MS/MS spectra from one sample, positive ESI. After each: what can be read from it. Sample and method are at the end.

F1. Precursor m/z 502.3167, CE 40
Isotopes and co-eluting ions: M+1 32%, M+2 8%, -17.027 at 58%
+++ >30%: 133.101 [C10H13+]
++ 10-30%: 57.071 [C4H9+]	85.066 [C5H9O+]	91.055 [C7H7+ benzyl/tropylium]	127.077 [C7H11O2+]	149.096 [C10H13O+]	171.102 [C9H15O3+]	189.112	301.801
+ <10%: 57.034 [C3H5O+]	67.055 [C5H7+]	69.071 [C5H9+]	81.071 [C6H9+]	88.113	95.086 [C7H11+]	102.128	111.081 [C7H11O+]	153.092 [C9H13O2+]	264.269 [C18H34N+]	361.275 [C23H37O3+ (loss of C6H7NO3)]
Call: [M+NH4]+ of C29H40O6, probably CCCc1ccc(C2OC(C(O)CO)C3OC(c4ccc(CCC)cc4)OC(CCC)C3O2)cc1. RT = 2.0 min.
Ranked candidates for C29H40O6 [M+NH4]+: CCCc1ccc(C2OC(C(O)CO)C3OC(c4ccc(CCC)cc4)OC(CCC)C3O2)cc1 0.77; other 0.23

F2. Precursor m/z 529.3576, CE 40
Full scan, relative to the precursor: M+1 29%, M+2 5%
+++ >30%: 122.072 [C6H8N3+]
++ 10-30%: 81.046 [C4H5N2+]	126.038 [C6H8NS+]
+ <10%: 301.780	408.291
Call: Likely formula C30H49N4O2S ([M]+, ion C30H49N4O2S+). RT = 2.1 min.
Ranked candidates for C30H49N4O2S [M]+: CCCCCCCCC=CCCCCCCCC(=O)OCCc1sc[n+](Cc2cnc(C)nc2N)c1C (in silico) 0.14; other 0.86

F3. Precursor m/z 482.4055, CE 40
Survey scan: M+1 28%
+++ >30%: 89.061	104.108	133.087	283.176
++ 10-30%: 57.071 [C4H9+]	150.187	170.833	177.113	301.801
Call: Tentative composition C25H56NO7+. RT = 2.1 min

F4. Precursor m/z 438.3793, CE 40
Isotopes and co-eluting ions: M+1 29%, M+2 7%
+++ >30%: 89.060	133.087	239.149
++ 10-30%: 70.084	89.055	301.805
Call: Composition C23H52NO6+; not identified further. A better scan would help confirm this. RT = 2.1 min

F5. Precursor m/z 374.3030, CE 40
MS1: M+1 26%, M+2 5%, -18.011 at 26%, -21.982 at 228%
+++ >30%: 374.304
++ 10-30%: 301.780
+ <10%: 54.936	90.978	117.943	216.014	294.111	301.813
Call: Composition C22H41NNaO2+; not identified further. This ion alone may not settle the call. RT = 2.1 min

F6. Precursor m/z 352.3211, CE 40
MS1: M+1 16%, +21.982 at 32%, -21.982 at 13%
+++ >30%: 57.071 [C4H9+]	67.055 [C5H7+]	81.071 [C6H9+]	95.086 [C7H11+]	109.101 [C8H13+]	335.294	352.321 [C22H42NO2+ precursor]
++ 10-30%: 55.055 [C4H7+]	67.059	69.071 [C5H9+]	71.086 [C5H11+]	83.087 [C6H11+]	121.102 [C9H13+]	123.117 [C9H15+]	127.113 [C8H15O+]	142.160	207.118	301.792
+ <10%: 79.055 [C6H7+]	144.167
Call: Likely formula C22H38O2 ([M+NH4]+, ion C22H42NO2+). RT = 2.1 min

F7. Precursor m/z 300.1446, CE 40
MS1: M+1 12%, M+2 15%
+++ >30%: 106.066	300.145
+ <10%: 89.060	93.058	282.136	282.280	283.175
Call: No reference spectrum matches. Tentative formulas, best first: C14H22NO6+ 0.78. Top candidate: [M+H]+ of C14H21NO6. If C14H22NO6+: fragment formulas: 282.136 C14H20NO5+, 106.066 C7H8N+, 89.060 C4H9O2+. RT = 2.1 min

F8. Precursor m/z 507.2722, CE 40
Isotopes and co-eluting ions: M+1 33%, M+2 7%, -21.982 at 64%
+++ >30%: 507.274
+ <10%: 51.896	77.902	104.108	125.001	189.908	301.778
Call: Composition C29H40NaO6+; not identified further. This ion alone may not settle the call. RT = 2.0 min

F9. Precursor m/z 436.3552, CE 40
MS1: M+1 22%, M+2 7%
+++ >30%: 86.097 [C5H12N+]	113.060	125.000 [C2H6O4P+]	184.074 [C5H15NO4P+]	436.355 [C23H51NO4P+ precursor]
++ 10-30%: 60.082 [C3H10N+]
+ <10%: 57.071 [C4H9+]	69.034 [C4H5O+]	71.074	97.936	98.985 [H4O4P+]	120.870	271.272	290.308	301.801	333.337	356.980	365.449
Call: Composition C23H51NO4P+; not identified further. RT = 2.2 min

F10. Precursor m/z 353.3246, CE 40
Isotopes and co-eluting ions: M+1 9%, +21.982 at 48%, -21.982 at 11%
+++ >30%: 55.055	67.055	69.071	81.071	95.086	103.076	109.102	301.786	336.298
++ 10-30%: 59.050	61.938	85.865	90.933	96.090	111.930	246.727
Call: Composition C22H42NO2+; not identified further. The selected precursor is its M+1 isotope peak. RT = 2.2 min

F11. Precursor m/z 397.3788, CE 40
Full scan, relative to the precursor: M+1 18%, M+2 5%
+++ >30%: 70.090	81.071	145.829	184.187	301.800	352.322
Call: Tentative composition C24H49N2O2+. A better scan would help confirm this. RT = 2.1 min

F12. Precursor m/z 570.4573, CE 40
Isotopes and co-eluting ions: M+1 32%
+++ >30%: 89.061 [C4H9O2+]	133.087 [C6H13O3+]	301.789	371.230 [C16H35O9+ (loss of C13H29N)]
++ 10-30%: 71.087 [C5H11+]	539.838
Call: Tentative composition C29H64NO9+. RT = 2.1 min

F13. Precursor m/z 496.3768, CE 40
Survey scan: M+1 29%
+++ >30%: 86.097 [C5H12N+]	104.108 [C5H14NO+]	184.074 [C5H15NO4P+]	496.380 [C25H55NO6P+ precursor]
++ 10-30%: 60.082 [C3H10N+]	89.061	125.000 [C2H6O4P+]	133.087	283.175	301.808
+ <10%: 57.071 [C4H9+]	100.914	159.993	167.980	202.204	294.835	343.793
Call: Likely the lipid LPC O-17:0 (C25H54NO6P, [M+H]+). RT = 2.1 min

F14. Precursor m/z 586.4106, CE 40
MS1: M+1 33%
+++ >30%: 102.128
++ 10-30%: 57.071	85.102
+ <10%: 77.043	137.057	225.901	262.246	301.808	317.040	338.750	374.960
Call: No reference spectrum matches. Tentative formulas, best first: C35H56NO6+ 0.66. If C35H56NO6+: fragment formulas: 102.128 C6H16N+, 85.102 C6H13+, 57.071 C4H9+. RT = 2.0 min

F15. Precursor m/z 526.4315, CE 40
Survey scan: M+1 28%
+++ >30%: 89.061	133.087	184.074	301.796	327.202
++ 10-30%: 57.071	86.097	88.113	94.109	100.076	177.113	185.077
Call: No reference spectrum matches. Formula: undetermined. By mass alone: 133.087 C6H13O3+, 100.076 C5H10NO+, 89.061 C4H9O2+, 88.113 C5H14N+, 86.097 C5H12N+. RT = 2.1 min

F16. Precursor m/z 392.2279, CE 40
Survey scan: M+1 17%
+++ >30%: 113.060 [C6H9O2+]
++ 10-30%: 69.034 [C4H5O+]
+ <10%: 301.797
Call: [M+NH4]+ of C18H30O8; a weak lead is C=C(C)C(=O)OCCOCCOCCOCCOCCOC(=O)C(=C)C or something close to it. RT = 2.2 min.
Ranked candidates for C18H30O8 [M+NH4]+: C=C(C)C(=O)OCCOCCOCCOCCOCCOC(=O)C(=C)C 0.37; other 0.63

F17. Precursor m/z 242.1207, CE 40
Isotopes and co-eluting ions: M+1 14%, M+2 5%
+++ >30%: 106.066 [C7H8N+ (loss of C5H12O2S)]	242.121 [C12H20NO2S+ precursor]
+ <10%: 80.051 [C5H6N+ (loss of C7H14O2S)]	84.864	93.058 [C6H7N+•]	168.048 [C8H10NOS+ (loss of C4H10O)]	214.090 [C10H16NO2S+ (loss of C2H4)]	224.135
Call: Likely formula C12H19NO2S ([M+H]+, ion C12H20NO2S+). A better scan would help confirm this. RT = 2.1 min

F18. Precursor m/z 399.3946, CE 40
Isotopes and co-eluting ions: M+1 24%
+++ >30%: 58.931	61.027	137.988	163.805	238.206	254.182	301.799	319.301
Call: Tentative composition C24H51N2O2+. A better scan would help confirm this. Some main peaks are unassigned, so the spectrum may be mixed. RT = 2.1 min

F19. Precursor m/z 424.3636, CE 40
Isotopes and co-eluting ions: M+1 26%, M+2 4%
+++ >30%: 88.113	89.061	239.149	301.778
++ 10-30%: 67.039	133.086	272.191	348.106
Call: Composition C22H50NO6+; not identified further. A better scan would help confirm this. RT = 2.1 min

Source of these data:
Source: Homo sapiens; Rickettsia parkeri
Instrument: Thermo Q Exactive HF hybrid Orbitrap
Material: A549 cells
Treatment: Rickettsia parkeri infection
Strain: A549
Time: 4 days
Data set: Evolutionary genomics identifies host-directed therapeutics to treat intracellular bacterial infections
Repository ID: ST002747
